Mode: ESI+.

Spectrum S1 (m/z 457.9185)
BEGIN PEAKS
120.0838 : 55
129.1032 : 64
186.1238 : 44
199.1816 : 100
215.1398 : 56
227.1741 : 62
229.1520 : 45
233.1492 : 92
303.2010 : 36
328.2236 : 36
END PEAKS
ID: Small ions: 129.1032 C6H13N2O+. RT 228 s.

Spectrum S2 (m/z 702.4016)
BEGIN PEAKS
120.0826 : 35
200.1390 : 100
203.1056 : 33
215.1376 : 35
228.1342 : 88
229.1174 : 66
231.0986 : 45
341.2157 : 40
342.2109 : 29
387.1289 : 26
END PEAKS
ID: Ion C31H56N7O11+, likely [M+H]+ of C31H55N7O11; structure open. Class: Carboxylic acids and derivatives. This scan alone may not settle the call. Estimated probability 0.82. RT 233 s.

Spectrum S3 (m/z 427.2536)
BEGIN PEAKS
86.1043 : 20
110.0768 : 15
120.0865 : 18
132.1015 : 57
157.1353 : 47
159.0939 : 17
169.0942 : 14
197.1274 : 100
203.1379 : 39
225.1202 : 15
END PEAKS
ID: Ion formula probably C20H35N4O6+. Estimated probability 0.59. RT 233 s.

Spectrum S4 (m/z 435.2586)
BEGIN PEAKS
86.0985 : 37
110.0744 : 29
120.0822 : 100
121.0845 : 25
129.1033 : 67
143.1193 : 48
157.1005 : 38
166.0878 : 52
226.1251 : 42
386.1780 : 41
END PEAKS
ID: Ion formula probably C22H35N4O5+. RT 234 s.

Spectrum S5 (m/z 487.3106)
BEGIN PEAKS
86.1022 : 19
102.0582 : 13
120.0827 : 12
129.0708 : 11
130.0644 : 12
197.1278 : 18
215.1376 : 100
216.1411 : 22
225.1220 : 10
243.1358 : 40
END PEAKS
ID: Ion C23H43N4O7+, likely [M+H]+ of C23H42N4O7; structure open. This scan alone may not settle the call. Estimated probability 0.88. RT 238 s.

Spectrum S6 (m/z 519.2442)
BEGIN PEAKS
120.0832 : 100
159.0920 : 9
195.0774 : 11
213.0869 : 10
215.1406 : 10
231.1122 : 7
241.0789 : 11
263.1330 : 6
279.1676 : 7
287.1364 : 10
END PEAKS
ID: Ion formula probably C25H35N4O8+. This scan alone may not settle the call. Some main peaks are unassigned, so the spectrum may be mixed. RT 238 s.

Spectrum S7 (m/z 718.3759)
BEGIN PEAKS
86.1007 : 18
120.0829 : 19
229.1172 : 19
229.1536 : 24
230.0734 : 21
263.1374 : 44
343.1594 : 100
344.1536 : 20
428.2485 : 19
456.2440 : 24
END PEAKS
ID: Ion C34H52N7O10+, likely [M+H]+ of C34H51N7O10; structure open. This scan alone may not settle the call. Estimated probability 0.87. RT 238 s.

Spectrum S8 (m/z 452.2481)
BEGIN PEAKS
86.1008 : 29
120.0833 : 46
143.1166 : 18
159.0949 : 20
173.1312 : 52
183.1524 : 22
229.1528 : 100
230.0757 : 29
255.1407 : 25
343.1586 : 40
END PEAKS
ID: Ion formula probably C20H38NO10+. This spectrum alone may not be enough to confirm it. Some main peaks are unassigned, so the spectrum may be mixed. RT 238 s.

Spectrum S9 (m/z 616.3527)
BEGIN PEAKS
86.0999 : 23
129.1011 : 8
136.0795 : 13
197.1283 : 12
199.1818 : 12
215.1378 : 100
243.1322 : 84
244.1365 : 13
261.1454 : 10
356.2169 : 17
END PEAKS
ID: Ion C28H50N5O10+, likely [M+H]+ of C28H49N5O10; structure open. Estimated probability 0.89. RT 239 s.

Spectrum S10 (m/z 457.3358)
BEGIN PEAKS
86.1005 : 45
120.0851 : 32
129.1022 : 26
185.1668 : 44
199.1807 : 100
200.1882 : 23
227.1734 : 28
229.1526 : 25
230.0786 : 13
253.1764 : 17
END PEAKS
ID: Ion formula probably C23H45N4O5+. This scan alone may not settle the call. Estimated probability 0.74. RT 239 s.

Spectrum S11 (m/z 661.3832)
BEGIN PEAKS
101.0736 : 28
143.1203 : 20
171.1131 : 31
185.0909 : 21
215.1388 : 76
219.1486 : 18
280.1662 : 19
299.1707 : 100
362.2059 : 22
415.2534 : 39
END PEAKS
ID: Ion formula probably C33H53N6O8+. This scan alone may not settle the call. Estimated probability 0.52. RT 240 s.

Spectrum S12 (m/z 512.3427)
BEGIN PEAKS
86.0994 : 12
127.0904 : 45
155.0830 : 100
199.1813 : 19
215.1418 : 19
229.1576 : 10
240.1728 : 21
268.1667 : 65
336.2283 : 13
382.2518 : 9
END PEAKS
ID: Ion formula probably C25H46N5O6+. This scan alone may not settle the call. RT 241 s.

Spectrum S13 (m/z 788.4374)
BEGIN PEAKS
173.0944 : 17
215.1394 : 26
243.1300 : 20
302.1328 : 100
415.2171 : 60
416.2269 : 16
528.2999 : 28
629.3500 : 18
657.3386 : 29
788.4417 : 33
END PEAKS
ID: Ion C35H62N7O13+, likely [M+H]+ of C35H61N7O13; structure open. Estimated probability 0.90. RT 242 s.

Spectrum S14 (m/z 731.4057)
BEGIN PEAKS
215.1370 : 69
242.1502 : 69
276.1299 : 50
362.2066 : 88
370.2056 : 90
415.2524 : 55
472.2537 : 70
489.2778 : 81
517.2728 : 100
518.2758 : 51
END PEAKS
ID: Ion C35H55N8O9+, likely [M+H]+ of C35H54N8O9; structure open. Class: Polypeptides. Estimated probability 0.78. RT 242 s.

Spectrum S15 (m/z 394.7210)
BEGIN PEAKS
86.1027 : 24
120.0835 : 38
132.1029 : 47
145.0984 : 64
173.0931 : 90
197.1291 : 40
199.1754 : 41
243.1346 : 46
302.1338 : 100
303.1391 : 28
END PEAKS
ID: Small ions: 132.1029 C6H14NO2+. RT 244 s.

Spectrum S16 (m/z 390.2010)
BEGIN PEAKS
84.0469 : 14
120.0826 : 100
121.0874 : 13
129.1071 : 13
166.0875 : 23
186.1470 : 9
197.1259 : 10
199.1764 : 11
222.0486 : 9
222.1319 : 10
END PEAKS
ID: Ion formula probably C20H28N3O5+. This scan alone may not settle the call. Some main peaks are unassigned, so the spectrum may be mixed. RT 245 s.

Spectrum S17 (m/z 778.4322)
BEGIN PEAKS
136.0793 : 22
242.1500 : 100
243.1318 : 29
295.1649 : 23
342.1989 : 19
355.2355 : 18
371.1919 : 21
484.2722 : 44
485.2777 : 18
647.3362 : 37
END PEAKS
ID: Ion C37H60N7O11+, likely [M+H]+ of C37H59N7O11; structure open. Estimated probability 0.89. RT 245 s.

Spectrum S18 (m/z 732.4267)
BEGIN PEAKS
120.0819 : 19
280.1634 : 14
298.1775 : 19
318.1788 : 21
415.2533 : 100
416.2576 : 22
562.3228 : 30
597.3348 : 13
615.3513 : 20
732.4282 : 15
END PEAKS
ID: Ion C36H58N7O9+, likely [M+H]+ of C36H57N7O9; structure open. Estimated probability 0.89. RT 246 s.

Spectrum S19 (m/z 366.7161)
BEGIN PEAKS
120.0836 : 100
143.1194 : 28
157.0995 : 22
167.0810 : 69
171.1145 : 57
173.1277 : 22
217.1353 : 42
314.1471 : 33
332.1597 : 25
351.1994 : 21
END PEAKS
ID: No annotation. RT 248 s.

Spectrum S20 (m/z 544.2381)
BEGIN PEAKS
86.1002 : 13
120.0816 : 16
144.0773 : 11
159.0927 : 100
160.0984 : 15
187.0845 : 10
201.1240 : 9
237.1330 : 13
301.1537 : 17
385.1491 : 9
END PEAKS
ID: Ion C26H34N5O8+, likely [M+H]+ of C26H33N5O8; structure open. This scan alone may not settle the call. Estimated probability 0.71. RT 249 s.

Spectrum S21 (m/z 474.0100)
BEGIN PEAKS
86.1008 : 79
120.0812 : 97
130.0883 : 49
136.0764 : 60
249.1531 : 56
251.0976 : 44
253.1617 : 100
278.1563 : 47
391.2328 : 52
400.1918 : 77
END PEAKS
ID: Small ions: 136.0764 C8H10NO+, 120.0812 C8H10N+. Commonly read as 136.0764 (tyrosine immonium), 120.0812 (phenylalanine immonium), though other structures fit. RT 251 s.

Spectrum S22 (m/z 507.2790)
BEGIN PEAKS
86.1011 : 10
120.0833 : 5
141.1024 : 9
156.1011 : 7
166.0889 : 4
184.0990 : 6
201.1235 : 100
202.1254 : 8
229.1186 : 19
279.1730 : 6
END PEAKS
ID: [M+H]+ of C25H38N4O7; a weak lead is CC(C)CC(NC(=O)C(NC(=O)C(N)CCC(=O)O)C(C)C)C(=O)NC(Cc1ccccc1)C(=O)O or something close to it. Class: Polypeptides. Estimated probability 0.52. RT 252 s.

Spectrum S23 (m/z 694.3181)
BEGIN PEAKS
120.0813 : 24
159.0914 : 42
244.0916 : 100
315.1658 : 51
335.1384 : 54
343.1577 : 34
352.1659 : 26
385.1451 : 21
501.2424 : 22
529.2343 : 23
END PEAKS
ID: Ion C34H44N7O9+, likely [M+H]+ of C34H43N7O9; structure open. This scan alone may not settle the call. Estimated probability 0.79. RT 252 s.

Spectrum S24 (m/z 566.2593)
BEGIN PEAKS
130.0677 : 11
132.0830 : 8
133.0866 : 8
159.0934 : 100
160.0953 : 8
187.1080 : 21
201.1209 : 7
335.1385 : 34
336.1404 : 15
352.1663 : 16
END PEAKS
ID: Peaks explained: 335.1385 C20H19N2O3+, 187.1080 C8H15N2O3+. Ion C29H36N5O7+, likely [M+H]+ of C29H35N5O7; structure open. Some main peaks are unassigned, so the spectrum may be mixed. RT 253 s.

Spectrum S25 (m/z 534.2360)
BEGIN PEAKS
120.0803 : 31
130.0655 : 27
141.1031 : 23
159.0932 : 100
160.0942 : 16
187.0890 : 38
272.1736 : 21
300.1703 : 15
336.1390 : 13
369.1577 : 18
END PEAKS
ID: Ion C28H32N5O6+, likely [M+H]+ of C28H31N5O6; structure open. This scan alone may not settle the call. Estimated probability 0.82. RT 261 s.
Chance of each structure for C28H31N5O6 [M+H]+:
- CC(NC(=O)C1CCC(=O)N1)C(=O)NC(Cc1c[nH]c2ccccc12)C(=O)NC(Cc1ccccc1)C(=O)O (in silico) (13%)
- none of these (87%)

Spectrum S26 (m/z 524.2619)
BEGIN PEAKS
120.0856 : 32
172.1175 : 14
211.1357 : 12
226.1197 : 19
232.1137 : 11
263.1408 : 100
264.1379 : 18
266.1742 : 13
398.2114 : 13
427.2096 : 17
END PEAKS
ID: Peaks explained: 427.2096 C25H31O6+, 264.1379 C18H18NO+, 263.1408 C19H19O+. Ion formula probably C30H38NO7+. Estimated probability 0.58. RT 262 s.
Chance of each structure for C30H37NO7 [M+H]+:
- 19,20-Epoxycytochalasin Q, CC(=O)OC1C2OC2C(C)(O)C(=O)C(C)CC=CC2C3OC3(C)C(C)C3C(Cc4ccccc4)NC(=O)C213 (38%)
- Cytochalasin R, CC(=O)OC1C=CC(C)(O)C(=O)C(C)CC2OC2C2C3OC3(C)C(C)C3C(Cc4ccccc4)NC(=O)C132 (6%)
- Curtachalasin G, C=C1C(O)C2=CC3CC(C)C(O)(C(C)=O)C(O)C3C(OC(C)=O)C23C(=O)NC(Cc2ccccc2)C3C1C (4%)
- none of these (52%)

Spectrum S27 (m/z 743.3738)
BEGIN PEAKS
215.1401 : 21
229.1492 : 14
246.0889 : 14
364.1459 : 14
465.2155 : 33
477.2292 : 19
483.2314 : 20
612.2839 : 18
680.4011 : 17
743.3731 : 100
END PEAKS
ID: Unknown. RT 264 s.

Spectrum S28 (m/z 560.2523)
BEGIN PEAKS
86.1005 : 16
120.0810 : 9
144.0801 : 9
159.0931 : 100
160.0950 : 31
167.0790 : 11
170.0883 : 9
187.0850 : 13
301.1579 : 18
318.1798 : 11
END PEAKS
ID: Ion formula probably C27H38N5O6S+. This scan alone may not settle the call. RT 269 s.

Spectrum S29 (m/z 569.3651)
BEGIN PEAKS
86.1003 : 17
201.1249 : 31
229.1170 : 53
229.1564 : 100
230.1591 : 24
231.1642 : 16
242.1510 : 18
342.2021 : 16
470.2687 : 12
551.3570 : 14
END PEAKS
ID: Mass differences fit H2O to 551.3570. Ion formula probably C27H49N6O7+. This scan alone may not settle the call. Estimated probability 0.80. RT 275 s.

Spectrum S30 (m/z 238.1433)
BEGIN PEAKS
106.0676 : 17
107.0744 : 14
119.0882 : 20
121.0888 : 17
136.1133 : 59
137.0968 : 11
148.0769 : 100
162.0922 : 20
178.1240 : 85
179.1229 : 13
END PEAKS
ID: Mass differences fit C2H4O2 to 178.1240. Ion formula probably C13H20NO3+. This scan alone may not settle the call. RT 306 s.

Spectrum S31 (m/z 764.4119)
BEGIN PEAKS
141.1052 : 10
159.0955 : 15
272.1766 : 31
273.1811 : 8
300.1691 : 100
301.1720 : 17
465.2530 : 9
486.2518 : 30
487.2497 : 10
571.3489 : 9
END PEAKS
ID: Ion formula probably C43H54N7O6+. This scan alone may not settle the call. Estimated probability 0.81. RT 316 s.
Chance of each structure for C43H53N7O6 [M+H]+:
- CC(C)CC(NC(=O)C(CC(C)C)NC(=O)C(Cc1c[nH]c2ccccc12)NC(=O)C(Cc1ccccc1)NC(=O)C(N)Cc1c[nH]c2ccccc12)C(=O)O (7%)
- CCC(C)C(NC(=O)C(N)Cc1c[nH]c2ccccc12)C(=O)NC(Cc1c[nH]c2ccccc12)C(=O)NC(CC(C)C)C(=O)NC(Cc1ccccc1)C(=O)O (in silico) (6%)
- CCC(C)C(NC(=O)C(N)Cc1c[nH]c2ccccc12)C(=O)NC(Cc1ccccc1)C(=O)NC(CC(C)C)C(=O)NC(Cc1c[nH]c2ccccc12)C(=O)O (in silico) (4%)
- none of these (83%)

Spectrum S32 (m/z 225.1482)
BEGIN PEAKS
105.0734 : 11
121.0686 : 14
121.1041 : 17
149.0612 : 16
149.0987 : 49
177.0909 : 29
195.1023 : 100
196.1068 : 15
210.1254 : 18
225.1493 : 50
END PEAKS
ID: Peaks explained: 195.1023 C11H15O3+, 177.0909 C11H13O2+. Ion formula probably C13H21O3+. RT 317 s.

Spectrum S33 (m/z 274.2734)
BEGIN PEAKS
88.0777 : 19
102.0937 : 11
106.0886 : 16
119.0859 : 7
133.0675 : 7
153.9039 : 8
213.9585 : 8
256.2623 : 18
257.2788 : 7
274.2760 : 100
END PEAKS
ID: Mass differences fit H2O to 256.2623. Ion formula C16H36NO2+; adduct and structure open. RT 337 s.

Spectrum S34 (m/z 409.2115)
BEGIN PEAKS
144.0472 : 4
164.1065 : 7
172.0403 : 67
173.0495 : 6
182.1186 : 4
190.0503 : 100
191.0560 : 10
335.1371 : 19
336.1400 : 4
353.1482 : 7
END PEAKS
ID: Ion formula probably C24H29N2O4+. This scan alone may not settle the call. Estimated probability 0.69. RT 337 s.

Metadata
Sample origin: Homo sapiens
Mass spectrometer: maXis
Run details: clinical group: cystic fibrosis; material: sputum; method: Bruker maXis Impact II, C18 reversed-phase LC-MS/MS; extract: ethyl acetate and methanol
Study: Longitudinal CF Sputum Samples
Keywords: Cystic Fibrosis
Repository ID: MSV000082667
